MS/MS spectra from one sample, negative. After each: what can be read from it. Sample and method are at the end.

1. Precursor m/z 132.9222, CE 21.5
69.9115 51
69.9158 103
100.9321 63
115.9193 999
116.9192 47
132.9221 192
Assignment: Likely inorganic or metal-containing ion. This scan alone may not settle the call. Confidence 0.77. It comes off at 26.5 min.

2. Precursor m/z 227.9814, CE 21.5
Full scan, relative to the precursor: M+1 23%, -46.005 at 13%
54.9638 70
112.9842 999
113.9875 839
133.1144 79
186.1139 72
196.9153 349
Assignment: Likely inorganic or metal-containing ion. Confidence 0.80. It comes off at 26.5 min.

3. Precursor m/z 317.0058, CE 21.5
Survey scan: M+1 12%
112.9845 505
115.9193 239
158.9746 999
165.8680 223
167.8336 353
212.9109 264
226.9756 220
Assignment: Likely inorganic or metal-containing ion. Confidence 0.80. It comes off at 26.5 min.

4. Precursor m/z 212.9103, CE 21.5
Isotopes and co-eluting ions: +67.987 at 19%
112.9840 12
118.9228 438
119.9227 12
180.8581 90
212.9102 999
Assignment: Likely inorganic or metal-containing ion. Confidence 0.80. It comes off at 26.5 min.

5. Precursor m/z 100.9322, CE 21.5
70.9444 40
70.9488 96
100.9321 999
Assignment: Likely inorganic or metal-containing ion. This scan alone may not settle the call. Confidence 0.78. It comes off at 26.5 min.

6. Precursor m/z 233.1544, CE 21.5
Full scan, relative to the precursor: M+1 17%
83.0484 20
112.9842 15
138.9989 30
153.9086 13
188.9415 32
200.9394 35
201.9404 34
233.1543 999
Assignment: Likely inorganic or metal-containing ion. This scan alone may not settle the call. Confidence 0.78. It comes off at 26.5 min.

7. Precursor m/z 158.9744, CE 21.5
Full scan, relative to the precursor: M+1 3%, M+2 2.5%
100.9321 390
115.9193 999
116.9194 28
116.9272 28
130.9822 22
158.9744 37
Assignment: Likely inorganic or metal-containing ion. Confidence 0.80. It comes off at 26.5 min.

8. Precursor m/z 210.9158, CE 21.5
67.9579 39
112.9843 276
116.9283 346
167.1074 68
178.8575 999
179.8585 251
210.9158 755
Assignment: Likely inorganic or metal-containing ion. Confidence 0.80. The spectrum may be mixed. It comes off at 26.5 min.

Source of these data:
Organism or sample type: Solanum lycopersicum
MS platform: Thermo Q Exactive Plus Orbitrap
Study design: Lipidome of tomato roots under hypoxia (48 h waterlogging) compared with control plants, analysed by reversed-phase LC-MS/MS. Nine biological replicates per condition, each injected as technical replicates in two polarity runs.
Treatment: control (no waterlogging)
Extract: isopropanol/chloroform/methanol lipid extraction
Strain: Moneymaker
Material: roots
Method: C30 reversed phase, negative mode
Data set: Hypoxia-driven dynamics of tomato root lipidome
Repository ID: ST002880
